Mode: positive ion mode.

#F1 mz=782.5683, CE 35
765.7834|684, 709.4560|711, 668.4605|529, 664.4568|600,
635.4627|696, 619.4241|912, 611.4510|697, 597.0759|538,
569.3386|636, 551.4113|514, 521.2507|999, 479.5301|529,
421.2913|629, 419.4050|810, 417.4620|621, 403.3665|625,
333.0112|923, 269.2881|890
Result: Ion formula probably C44H81NO8P+. A better scan would help confirm this. Retention 86.7 min.

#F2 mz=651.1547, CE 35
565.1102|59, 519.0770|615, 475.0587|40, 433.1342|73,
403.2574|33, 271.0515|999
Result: Candidate ion formulas, none certain: C21H37N2O17P2+ (score 0.14, explains 87%). Retention 86.8 min.

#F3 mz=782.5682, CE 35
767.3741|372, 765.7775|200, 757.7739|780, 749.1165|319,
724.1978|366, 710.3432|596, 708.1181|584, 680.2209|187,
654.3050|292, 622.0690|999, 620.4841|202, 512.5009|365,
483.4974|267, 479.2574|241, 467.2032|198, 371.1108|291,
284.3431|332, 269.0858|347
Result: Ion formula probably C44H81NO8P+. A better scan would help confirm this. Much of the strong signal is not assigned to this ion. Retention 86.9 min.

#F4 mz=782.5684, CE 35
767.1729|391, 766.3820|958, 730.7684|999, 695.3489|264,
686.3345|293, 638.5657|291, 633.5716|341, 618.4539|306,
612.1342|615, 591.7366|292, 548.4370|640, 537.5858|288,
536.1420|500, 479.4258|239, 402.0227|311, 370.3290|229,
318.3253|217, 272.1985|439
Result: Ion formula probably C44H81NO8P+. Much of the strong signal is not assigned to this ion. Retention 87.0 min.

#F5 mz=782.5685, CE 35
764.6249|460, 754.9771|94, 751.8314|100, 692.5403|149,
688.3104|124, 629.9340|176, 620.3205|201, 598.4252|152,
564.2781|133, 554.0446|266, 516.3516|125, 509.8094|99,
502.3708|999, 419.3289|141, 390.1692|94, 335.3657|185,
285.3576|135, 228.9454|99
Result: Ion formula probably C44H81NO8P+. Retention 87.0 min.

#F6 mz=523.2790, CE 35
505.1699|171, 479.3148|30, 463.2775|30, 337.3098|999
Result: Candidate ion formulas, none certain: C22H43N4O8S+ (score 0.36, explains 62%). Retention 87.0 min.

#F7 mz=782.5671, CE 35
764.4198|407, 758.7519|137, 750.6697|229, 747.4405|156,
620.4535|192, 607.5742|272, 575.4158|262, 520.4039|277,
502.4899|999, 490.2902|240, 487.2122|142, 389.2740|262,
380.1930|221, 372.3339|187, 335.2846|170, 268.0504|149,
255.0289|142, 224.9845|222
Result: Ion formula probably C44H81NO8P+. A better scan would help confirm this. Retention 87.1 min.

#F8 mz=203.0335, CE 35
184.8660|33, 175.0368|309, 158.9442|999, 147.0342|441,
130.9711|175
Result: Ion formula probably C11H7O4+. A better scan would help confirm this. Much of the strong signal is not assigned to this ion. Retention 87.1 min.

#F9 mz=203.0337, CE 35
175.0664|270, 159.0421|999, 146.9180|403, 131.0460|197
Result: Ion formula probably C11H7O4+. Retention 87.1 min.

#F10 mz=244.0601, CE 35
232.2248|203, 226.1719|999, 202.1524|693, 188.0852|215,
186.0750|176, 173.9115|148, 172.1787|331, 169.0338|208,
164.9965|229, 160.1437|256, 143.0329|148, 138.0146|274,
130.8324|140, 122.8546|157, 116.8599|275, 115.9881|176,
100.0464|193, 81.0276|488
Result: Ion formula probably C13H10NO4+. This ion alone may not settle the call. Much of the strong signal is not assigned to this ion. Retention 87.2 min.

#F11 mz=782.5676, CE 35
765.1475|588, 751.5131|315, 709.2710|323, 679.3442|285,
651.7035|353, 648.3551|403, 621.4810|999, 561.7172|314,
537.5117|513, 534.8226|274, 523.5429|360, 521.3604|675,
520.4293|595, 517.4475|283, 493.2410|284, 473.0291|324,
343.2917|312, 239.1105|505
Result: Ion formula probably C44H81NO8P+. Retention 87.3 min.

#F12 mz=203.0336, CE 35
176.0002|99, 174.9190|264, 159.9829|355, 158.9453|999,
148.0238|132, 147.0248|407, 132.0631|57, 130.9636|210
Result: Likely inorganic or metal-containing ion. Confidence 0.65. Retention 87.3 min.

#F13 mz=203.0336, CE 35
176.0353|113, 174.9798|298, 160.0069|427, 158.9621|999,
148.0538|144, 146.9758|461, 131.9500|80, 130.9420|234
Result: Ion formula probably C11H7O4+. A better scan would help confirm this. Much of the strong signal is not assigned to this ion. Retention 87.3 min.

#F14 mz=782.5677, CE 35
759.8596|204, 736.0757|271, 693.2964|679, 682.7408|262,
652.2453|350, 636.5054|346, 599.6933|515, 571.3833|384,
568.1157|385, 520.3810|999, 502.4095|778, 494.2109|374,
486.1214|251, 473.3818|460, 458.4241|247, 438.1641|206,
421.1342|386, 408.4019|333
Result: Ion formula probably C44H81NO8P+. A better scan would help confirm this. Much of the strong signal is not assigned to this ion. Retention 87.6 min.

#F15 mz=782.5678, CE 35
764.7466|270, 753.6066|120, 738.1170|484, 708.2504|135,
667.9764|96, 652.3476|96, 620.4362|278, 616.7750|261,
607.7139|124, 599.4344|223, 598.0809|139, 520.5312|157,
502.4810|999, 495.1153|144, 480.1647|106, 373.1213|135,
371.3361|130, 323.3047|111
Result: A weak lead: PC 36:4, C44H80NO8P, [M+H]+. Retention 87.6 min.

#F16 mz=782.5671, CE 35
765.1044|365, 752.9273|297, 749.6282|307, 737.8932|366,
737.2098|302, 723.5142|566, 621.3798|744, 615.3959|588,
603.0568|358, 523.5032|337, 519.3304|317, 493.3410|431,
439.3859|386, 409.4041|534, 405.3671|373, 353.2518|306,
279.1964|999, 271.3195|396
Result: Ion formula probably C44H81NO8P+. A better scan would help confirm this. Retention 87.8 min.

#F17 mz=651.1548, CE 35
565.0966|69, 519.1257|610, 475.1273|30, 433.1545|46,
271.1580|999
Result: Candidate ion formulas, none certain: C23H32N4O16P+ (score 0.11, explains 88%). Retention 87.9 min.

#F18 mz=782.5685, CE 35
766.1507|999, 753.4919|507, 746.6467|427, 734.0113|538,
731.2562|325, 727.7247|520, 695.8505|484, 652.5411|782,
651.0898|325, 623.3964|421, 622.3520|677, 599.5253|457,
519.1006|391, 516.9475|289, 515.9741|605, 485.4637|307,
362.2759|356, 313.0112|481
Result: Ion formula probably C44H81NO8P+. Much of the strong signal is not assigned to this ion. Retention 88.0 min.

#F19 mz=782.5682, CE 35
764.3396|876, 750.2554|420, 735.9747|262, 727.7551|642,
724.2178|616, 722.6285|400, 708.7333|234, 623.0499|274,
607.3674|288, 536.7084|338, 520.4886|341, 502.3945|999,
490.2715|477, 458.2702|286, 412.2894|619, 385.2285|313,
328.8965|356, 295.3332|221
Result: A weak lead: PC 36:4, C44H80NO8P, [M+H]+. Much of the strong signal is not assigned to this ion. Retention 88.1 min.

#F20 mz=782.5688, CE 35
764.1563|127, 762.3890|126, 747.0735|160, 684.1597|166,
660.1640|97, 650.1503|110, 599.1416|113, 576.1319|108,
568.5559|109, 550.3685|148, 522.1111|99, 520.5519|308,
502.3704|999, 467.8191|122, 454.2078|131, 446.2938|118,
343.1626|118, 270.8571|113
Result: Ion formula probably C44H81NO8P+. Retention 88.2 min.

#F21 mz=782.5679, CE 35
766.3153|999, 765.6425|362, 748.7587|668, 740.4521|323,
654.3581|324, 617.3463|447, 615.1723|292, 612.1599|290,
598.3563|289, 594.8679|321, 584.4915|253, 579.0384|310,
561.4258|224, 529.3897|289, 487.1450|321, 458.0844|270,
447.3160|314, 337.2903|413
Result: Ion formula probably C44H81NO8P+. Much of the strong signal is not assigned to this ion. Retention 88.2 min.

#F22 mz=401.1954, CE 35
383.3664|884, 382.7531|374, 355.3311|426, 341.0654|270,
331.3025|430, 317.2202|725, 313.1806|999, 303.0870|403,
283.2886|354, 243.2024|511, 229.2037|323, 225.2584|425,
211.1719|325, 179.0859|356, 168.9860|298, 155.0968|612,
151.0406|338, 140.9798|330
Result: Ion formula probably C23H29O6+. Much of the strong signal is not assigned to this ion. Retention 88.3 min.

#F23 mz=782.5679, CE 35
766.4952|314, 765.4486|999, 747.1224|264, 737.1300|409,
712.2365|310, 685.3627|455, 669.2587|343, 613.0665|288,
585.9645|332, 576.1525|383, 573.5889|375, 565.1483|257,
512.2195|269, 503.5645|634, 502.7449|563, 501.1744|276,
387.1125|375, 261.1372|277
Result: Ion formula probably C44H81NO8P+. A better scan would help confirm this. Much of the strong signal is not assigned to this ion. Retention 88.3 min.

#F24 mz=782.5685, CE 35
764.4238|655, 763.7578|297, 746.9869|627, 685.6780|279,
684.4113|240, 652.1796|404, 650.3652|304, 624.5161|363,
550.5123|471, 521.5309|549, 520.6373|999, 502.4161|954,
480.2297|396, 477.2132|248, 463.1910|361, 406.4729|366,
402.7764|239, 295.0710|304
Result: Ion formula probably C44H81NO8P+. Much of the strong signal is not assigned to this ion. Retention 88.7 min.

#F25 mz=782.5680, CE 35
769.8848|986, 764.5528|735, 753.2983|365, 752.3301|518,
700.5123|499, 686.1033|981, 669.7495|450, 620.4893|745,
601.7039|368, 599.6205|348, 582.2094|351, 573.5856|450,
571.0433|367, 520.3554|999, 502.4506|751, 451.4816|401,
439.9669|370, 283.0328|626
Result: Ion formula probably C44H81NO8P+. Retention 88.7 min.

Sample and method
Listed for the study as a whole: Petroselinum crispum, blank sample
MS platform: LTQ-FT (Thermo Fisher Scientific)
Sample: cultivar: Paramount; treatment: greenhouse grown, 15N labeled; tissue: shoot
Data set: LC-MS analysis of parsley
